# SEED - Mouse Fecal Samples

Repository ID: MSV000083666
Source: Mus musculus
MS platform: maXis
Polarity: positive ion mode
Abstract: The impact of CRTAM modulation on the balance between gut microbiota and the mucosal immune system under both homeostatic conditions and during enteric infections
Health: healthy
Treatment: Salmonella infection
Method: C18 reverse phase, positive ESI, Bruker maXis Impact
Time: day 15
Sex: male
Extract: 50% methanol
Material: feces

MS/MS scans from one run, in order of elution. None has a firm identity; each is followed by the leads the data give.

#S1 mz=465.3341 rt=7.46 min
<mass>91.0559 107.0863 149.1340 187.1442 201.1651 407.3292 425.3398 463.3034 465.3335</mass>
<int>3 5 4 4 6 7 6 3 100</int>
Best ion formula, uncertain: C29H46NaO3+. Confidence 0.50.
Peak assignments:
- 91.0559 = C7H7+
- 107.0863 = C8H11+
- 149.1340 = C11H17+
- 201.1651 = C15H21+
- 407.3292 = C27H44NaO+ (loss of C2H2O2)
- 465.3335 = C29H46NaO3+ precursor

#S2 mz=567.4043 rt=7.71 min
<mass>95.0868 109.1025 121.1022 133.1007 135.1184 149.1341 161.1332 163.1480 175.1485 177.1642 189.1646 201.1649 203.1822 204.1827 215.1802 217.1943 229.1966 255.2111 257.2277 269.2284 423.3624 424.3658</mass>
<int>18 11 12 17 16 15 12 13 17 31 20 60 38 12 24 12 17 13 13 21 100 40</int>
Best ion formula, uncertain: C36H55O5+. Confidence 0.88.
Chance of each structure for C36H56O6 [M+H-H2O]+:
- CC1=C(O)C(=O)CC(OC2CC(C)(C)CC3C4=CCC5C6(C)CCC(O)C(C)(CO)C6CCC5(C)C4(C)CCC23C)O1 14%
- not listed 86%
Peak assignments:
- 95.0868 = C7H11+
- 109.1025 = C8H13+
- 121.1022 = C9H13+
- 135.1184 = C10H15+
- 149.1341 = C11H17+
- 161.1332 = C12H17+
- 163.1480 = C12H19+
- 175.1485 = C13H19+
- 177.1642 = C13H21+
- 189.1646 = C14H21+
- 201.1649 = C15H21+
- 215.1802 = C16H23+
- 229.1966 = C17H25+
- 255.2111 = C19H27+
- 257.2277 = C19H29+
- 269.2284 = C20H29+
- 423.3624 = C30H47O+

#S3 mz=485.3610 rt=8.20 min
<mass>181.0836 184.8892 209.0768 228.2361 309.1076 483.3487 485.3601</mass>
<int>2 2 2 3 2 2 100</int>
Best ion formula, uncertain: C29H50NaO4+. Another ion of the same compound would help confirm this.

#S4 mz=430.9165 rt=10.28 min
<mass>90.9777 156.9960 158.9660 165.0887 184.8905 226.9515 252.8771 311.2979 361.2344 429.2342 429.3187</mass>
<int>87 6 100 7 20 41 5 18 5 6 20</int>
Reads as salt cluster ion (C6H6O12Na7+). Confidence 0.84.
